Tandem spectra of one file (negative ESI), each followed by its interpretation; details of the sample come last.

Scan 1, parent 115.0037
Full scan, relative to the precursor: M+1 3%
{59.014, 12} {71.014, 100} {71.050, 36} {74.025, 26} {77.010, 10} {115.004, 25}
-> Tentatively Fumaric acid, O=C(O)C=CC(=O)O (C4H4O4, [M-H]-). Observed at 10.2 min. CE 40.
Chance of each structure for C4H4O4 [M-H]-: Fumaric acid, O=C(O)C=CC(=O)O 0.51 | 5,5-dihydroxyfuran-2-one, O=C1C=CC(O)(O)O1 0.08 | 3-hydroxy-4-oxobut-2-enoic acid, O=CC(O)=CC(=O)O 0.08 | other 0.33

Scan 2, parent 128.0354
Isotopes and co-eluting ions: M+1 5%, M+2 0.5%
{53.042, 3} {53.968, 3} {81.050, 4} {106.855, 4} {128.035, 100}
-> Best ion formula, uncertain: C5H6NO3-. Observed at 10.4 min. CE 40.

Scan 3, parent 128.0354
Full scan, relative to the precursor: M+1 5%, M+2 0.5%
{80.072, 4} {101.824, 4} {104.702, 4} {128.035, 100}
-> Composition C5H6NO3-; not identified further. This scan alone may not settle the call. Observed at 10.8 min. CE 40.

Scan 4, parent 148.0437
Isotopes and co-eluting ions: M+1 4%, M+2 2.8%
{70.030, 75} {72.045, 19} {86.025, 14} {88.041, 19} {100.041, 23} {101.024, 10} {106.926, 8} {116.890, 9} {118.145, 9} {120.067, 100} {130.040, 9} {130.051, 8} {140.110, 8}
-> Composition C5H10NO2S-; not identified further. Observed at 10.3 min. CE 40.

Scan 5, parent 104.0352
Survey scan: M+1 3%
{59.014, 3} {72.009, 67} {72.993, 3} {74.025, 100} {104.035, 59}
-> [M-H]- of C3H7NO3, probably SERINE, NC(CO)C(=O)O. Observed at 10.8 min. CE 40.
Chance of each structure for C3H7NO3 [M-H]-: SERINE, NC(CO)C(=O)O 0.89 | other 0.11

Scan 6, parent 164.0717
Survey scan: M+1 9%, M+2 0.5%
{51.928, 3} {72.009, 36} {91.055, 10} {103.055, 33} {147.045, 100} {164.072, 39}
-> [M-H]- of C9H11NO2, probably Phenylalanine, NC(Cc1ccccc1)C(=O)O. Observed at 10.8 min. CE 40.
Chance of each structure for C9H11NO2 [M-H]-: Phenylalanine, NC(Cc1ccccc1)C(=O)O 0.74 | other 0.26

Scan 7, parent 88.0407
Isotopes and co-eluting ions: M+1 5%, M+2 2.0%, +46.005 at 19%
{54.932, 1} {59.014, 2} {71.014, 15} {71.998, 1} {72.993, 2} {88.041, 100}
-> C3H6NO2-; most likely C3H7NO2 as [M-H]-. No structure assigned. Observed at 10.5 min. CE 40.
Chance of each structure for C3H7NO2 [M-H]-: Alanine, CC(N)C(=O)O 0.21 | beta-Alanine, NCCC(=O)O 0.07 | other 0.72

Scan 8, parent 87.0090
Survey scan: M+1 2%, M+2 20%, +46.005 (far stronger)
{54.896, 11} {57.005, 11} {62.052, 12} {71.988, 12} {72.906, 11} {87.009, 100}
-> Reads as inorganic or metal-containing ion. Observed at 10.3 min. CE 40.

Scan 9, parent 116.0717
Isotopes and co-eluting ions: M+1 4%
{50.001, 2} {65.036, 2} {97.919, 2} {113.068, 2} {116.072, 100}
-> Composition C5H10NO2-; not identified further. Observed at 10.2 min. CE 40.

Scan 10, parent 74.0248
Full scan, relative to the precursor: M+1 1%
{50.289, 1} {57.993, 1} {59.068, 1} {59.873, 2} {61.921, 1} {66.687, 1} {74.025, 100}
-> Best ion formula, uncertain: C2H4NO2-. Observed at 10.3 min. CE 40.

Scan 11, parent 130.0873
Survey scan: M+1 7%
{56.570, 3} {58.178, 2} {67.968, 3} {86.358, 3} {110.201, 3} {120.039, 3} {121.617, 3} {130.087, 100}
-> Composition C6H12NO2-; not identified further. This scan alone may not settle the call. Observed at 10.2 min. CE 40.

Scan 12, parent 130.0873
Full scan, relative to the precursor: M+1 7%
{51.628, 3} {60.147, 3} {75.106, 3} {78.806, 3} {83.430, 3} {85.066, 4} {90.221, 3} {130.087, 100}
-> Composition C6H12NO2-; not identified further. This scan alone may not settle the call. Observed at 10.5 min. CE 40.

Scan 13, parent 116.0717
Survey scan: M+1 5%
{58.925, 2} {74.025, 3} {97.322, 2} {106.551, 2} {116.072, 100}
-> Composition C5H10NO2-; not identified further. This scan alone may not settle the call. Observed at 10.7 min. CE 40.

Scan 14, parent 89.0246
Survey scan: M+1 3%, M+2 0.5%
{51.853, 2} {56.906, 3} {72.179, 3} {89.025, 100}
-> Best ion formula, uncertain: C3H5O3-. May be an in-source fragment. Observed at 10.2 min. CE 40.

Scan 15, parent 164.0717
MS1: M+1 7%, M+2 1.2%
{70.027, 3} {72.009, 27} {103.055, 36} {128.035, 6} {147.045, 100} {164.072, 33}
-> [M-H]- of C9H11NO2, probably Phenylalanine, NC(Cc1ccccc1)C(=O)O. Likely class: Carboxylic acids and derivatives. Observed at 10.2 min. CE 40.
Chance of each structure for C9H11NO2 [M-H]-: Phenylalanine, NC(Cc1ccccc1)C(=O)O 0.73 | other 0.27

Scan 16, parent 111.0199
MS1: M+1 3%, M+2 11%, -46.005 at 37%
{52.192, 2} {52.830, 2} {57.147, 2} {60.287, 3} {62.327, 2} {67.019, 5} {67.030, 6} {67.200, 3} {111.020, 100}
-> Composition C4H3N2O2-; not identified further. This scan alone may not settle the call. Observed at 10.3 min. CE 40.

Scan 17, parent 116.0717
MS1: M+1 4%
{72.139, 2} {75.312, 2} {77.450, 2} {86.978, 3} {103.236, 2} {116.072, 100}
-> Composition C5H10NO2-; not identified further. This scan alone may not settle the call. Observed at 10.5 min. CE 40.

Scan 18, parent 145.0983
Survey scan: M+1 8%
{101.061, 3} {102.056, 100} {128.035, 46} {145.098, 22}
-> C6H13N2O2-; most likely C6H14N2O2 as [M-H]-. No structure assigned. Likely class: Carboxylic acids and derivatives. This scan alone may not settle the call. Observed at 10.3 min. CE 40.

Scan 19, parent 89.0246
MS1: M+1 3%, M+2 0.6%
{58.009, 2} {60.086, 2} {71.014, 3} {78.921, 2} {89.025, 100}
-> Best ion formula, uncertain: C3H5O3-. Observed at 10.3 min. CE 40.

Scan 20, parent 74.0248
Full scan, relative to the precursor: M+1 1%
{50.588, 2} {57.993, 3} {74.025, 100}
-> Best ion formula, uncertain: C2H4NO2-. May be an in-source fragment. Observed at 10.5 min. CE 40.

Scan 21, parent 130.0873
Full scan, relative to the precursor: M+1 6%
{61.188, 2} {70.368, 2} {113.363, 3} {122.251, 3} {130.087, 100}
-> Composition C6H12NO2-; not identified further. This scan alone may not settle the call. Observed at 10.7 min. CE 40.

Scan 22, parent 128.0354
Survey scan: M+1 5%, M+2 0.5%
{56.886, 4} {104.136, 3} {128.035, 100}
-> Composition C5H6NO3-; not identified further. This scan alone may not settle the call. Observed at 10.2 min. CE 40.

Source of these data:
Source: Mus musculus
Instrument: Thermo Q Exactive Orbitrap
Preparation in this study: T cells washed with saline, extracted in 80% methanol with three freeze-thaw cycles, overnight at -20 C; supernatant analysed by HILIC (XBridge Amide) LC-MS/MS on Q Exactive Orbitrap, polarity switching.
Extract: 80% methanol
Material: T cells
Sample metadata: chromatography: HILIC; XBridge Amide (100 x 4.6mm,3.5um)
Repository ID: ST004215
